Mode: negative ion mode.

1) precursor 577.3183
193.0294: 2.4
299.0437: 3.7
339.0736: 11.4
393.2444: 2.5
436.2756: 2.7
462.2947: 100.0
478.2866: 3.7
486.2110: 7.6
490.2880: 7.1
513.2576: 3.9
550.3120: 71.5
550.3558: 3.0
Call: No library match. Formula: undetermined. Losses from the precursor: HCN to 550.3120. Observed at 124 s. CE 30.

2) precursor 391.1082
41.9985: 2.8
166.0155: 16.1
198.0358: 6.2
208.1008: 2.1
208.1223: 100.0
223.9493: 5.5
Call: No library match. Tentative formulas, best first: C17H19N4O5S- 0.22. The spectrum may be mixed. Observed at 171 s. CE 30.

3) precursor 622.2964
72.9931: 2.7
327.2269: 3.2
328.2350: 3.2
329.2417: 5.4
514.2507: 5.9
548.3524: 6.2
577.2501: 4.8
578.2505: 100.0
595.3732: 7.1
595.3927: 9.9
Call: Ion formula probably C26H48F3NO10P-. Another ion of the same compound would help confirm this. Observed at 128 s. CE 30.

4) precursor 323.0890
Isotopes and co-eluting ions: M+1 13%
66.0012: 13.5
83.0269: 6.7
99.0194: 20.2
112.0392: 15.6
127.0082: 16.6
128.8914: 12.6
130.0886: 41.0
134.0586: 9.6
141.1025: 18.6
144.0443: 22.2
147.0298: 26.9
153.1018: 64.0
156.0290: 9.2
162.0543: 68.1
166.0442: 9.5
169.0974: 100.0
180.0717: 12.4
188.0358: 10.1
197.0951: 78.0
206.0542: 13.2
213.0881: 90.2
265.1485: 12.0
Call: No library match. Formula: undetermined. Small ions: 130.0886 C6H12NO2-. Observed at 161 s. CE 30.

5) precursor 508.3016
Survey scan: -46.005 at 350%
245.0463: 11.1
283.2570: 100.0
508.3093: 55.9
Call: Ion formula C24H47NO8P-; adduct and structure open. Likely class: Glycerophospholipids. This scan alone may not settle the call. Observed at 136 s. CE 30.

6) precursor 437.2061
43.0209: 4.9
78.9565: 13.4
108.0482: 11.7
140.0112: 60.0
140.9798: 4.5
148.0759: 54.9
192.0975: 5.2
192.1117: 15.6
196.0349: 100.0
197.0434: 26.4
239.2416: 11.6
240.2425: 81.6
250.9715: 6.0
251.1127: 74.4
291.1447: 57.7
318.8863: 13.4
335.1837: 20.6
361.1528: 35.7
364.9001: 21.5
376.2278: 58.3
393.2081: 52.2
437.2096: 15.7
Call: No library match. Tentative formulas, best first: C17H33N4O7S- 0.09. The spectrum may be mixed. Observed at 174 s. CE 30.

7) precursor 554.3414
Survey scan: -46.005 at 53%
255.2315: 82.3 C16H31O2-
480.3055: 100.0 C23H47NO7P- (C3H6O2 lost)
Call: Ion formula probably C26H53NO9P-. Likely class: Glycerophospholipids. Observed at 144 s. CE 30.

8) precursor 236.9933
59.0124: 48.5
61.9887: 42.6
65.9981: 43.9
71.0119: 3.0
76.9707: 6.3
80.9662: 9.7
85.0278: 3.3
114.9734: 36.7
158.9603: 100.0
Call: Likely inorganic or metal-containing ion. This scan alone may not settle the call. The spectrum may be mixed. Observed at 122 s. CE 30.

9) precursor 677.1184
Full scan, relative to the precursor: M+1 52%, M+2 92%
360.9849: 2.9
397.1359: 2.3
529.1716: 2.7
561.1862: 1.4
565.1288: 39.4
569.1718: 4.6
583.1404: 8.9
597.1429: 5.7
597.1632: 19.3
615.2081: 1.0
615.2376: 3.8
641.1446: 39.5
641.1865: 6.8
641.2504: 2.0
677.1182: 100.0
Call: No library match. Tentative formulas, best first: C21H38ClO18S2- 0.11. Losses from the precursor: HCl to 641.1446, SO3 to 597.1632. Observed at 155 s. CE 30.

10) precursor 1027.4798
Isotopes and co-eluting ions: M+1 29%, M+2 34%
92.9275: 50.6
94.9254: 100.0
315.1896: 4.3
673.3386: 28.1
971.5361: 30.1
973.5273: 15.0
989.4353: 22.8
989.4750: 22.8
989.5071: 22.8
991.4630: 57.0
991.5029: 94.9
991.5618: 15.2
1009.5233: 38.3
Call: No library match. Formula: undetermined. Losses from the precursor: HCl to 991.5029, 2 H2O to 991.4630. Observed at 155 s. CE 30.

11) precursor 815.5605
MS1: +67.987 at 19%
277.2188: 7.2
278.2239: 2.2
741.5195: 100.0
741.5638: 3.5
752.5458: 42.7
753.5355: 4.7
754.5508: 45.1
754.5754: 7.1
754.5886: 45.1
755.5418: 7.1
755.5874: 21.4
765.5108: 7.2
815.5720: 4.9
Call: Ion formula probably C44H81NO10P-. What was isolated is the M+1 isotope of that ion. Observed at 136 s. CE 30.

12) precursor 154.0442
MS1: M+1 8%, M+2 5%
57.9754: 100.0 CNS- (C5H8N2 lost)
57.9823: 50.0
Call: Likely formula C6H9N3S ([M-H]-, ion C6H8N3S-). This scan alone may not settle the call. Observed at 167 s. CE 30.

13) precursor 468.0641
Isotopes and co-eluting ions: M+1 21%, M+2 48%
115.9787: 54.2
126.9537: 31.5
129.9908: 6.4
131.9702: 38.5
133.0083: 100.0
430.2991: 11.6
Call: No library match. Formula: undetermined. Observed at 175 s. CE 30.

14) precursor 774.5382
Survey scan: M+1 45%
301.2057: 6.1
327.2236: 1.9
327.2390: 5.1
327.2548: 1.3 C19H35O4-
329.2507: 1.3 C22H33O2-
464.3122: 3.8 C23H47NO6P-
577.2388: 1.3
594.3861: 6.4
621.3843: 7.0
756.5345: 3.8 C45H75NO6P- (H2O lost)
774.5424: 100.0 C45H77NO7P- (precursor)
Call: Likely formula C45H78NO7P ([M-H]-, ion C45H77NO7P-). Likely class: Glycerophospholipids. This scan alone may not settle the call. Observed at 134 s. CE 30.

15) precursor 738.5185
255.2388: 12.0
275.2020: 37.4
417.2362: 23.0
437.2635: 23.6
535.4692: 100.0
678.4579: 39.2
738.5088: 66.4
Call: Ion formula probably C42H75NO7P-. The spectrum may be mixed. Observed at 118 s. CE 30.

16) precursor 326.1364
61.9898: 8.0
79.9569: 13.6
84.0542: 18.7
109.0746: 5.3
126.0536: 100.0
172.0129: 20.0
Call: Ion formula probably C19H20NO4-. Another ion of the same compound would help confirm this. Some main peaks are unassigned, so the spectrum may be mixed. The spectrum may be mixed. Observed at 119 s. CE 30.

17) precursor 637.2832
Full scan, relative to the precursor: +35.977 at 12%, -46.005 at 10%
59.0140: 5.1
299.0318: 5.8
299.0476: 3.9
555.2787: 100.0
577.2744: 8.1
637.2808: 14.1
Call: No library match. Tentative formulas, best first: C25H50O16P- 0.26. Small ions: 59.0140 C2H3O2-. Observed at 144 s. CE 30.

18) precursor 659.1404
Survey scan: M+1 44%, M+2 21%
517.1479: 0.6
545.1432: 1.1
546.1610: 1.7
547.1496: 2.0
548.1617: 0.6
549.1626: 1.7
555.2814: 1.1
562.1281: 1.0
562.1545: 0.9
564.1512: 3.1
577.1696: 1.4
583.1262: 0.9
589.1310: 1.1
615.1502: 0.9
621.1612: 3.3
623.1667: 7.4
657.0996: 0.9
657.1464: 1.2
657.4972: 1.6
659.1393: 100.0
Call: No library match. Formula: undetermined. Losses from the precursor: HCl to 623.1667, CO2 to 615.1502. Observed at 163 s. CE 30.

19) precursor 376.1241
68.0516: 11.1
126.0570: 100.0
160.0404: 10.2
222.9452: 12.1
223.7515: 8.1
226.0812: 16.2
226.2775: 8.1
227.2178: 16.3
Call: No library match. Formula: undetermined. Small ions: 126.0570 C6H8NO2-, 68.0516 C4H6N-. Observed at 141 s. CE 30.

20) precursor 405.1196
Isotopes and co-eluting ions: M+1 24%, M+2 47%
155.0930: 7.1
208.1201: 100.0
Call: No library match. Tentative formulas, best first: C21H17N4O5- 0.22. Observed at 166 s. CE 30.

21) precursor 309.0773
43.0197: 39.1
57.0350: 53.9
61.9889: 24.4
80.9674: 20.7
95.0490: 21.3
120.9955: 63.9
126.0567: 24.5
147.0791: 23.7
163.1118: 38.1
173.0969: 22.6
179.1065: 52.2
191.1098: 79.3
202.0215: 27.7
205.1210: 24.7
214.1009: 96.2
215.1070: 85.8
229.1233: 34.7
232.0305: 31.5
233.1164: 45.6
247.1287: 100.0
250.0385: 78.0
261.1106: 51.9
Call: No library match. Formula: undetermined. Small ions: 57.0350 C3H5O-, 43.0197 C2H3O-. The spectrum may be mixed. Observed at 131 s. CE 30.

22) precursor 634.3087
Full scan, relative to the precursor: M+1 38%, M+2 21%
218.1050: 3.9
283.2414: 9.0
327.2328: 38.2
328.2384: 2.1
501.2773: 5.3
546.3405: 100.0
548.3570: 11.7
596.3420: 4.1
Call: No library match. Tentative formulas, best first: C33H50NO7P2- 0.22. Observed at 173 s. CE 30.

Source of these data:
MS platform: ABI Sciex 6600 TripleTOF
Method: HILIC, negative mode
Run type: pooled QC
Sample: chromatography: HILIC; ACQUITY UPLC BEH Amide (100 x 2.1mm,1.7um); sample source: holobiont; material: Holobiont
Project: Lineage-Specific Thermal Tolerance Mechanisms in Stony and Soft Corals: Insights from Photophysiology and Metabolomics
